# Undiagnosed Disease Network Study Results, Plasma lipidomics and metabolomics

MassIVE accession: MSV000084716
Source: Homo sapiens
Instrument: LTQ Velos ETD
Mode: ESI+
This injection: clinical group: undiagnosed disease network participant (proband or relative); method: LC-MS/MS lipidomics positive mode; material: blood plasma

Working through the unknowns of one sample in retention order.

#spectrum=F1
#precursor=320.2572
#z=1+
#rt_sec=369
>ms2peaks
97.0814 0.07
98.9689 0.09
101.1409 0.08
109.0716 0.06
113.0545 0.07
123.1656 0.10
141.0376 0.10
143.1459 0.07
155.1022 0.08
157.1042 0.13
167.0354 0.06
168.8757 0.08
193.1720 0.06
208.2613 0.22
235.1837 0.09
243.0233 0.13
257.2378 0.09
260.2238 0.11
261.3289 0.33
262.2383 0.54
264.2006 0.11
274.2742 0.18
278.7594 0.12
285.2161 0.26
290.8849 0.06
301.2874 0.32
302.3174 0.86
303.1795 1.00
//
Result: Best ion formula, uncertain: C20H34NO2+. Much of the strong signal is not assigned to this ion.

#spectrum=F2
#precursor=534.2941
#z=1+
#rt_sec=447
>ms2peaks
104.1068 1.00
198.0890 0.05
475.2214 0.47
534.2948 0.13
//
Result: A weak lead: LPC 16:0, C24H50NO7P, [M+K]+. Estimated probability 0.51.
Annotated peaks: 534.2948 C24H50KNO7P+ precursor; 475.2214 C21H41KO7P+ (loss of C3H9N); 104.1068 C5H14NO+

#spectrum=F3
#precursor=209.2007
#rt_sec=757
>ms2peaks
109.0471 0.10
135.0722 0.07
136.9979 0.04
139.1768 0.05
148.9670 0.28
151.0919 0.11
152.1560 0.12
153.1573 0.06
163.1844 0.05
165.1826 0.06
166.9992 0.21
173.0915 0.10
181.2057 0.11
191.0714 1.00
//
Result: Precursor loses CO to 181.2057. No confident formula. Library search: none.

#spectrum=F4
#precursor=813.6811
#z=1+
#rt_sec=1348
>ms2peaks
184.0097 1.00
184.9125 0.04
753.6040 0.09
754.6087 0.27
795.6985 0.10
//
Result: Ion formula C47H94N2O6P+; adduct and structure open. A better scan would help confirm this.

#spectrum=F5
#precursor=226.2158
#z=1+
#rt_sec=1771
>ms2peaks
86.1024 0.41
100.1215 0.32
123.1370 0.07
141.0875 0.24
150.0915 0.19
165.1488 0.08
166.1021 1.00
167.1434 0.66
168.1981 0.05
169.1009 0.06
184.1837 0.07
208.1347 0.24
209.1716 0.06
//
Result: Precursor loses C3H9N to 167.1434. Fragments with one fitting formula: 167.1434 C11H19O+. No confident formula. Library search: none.
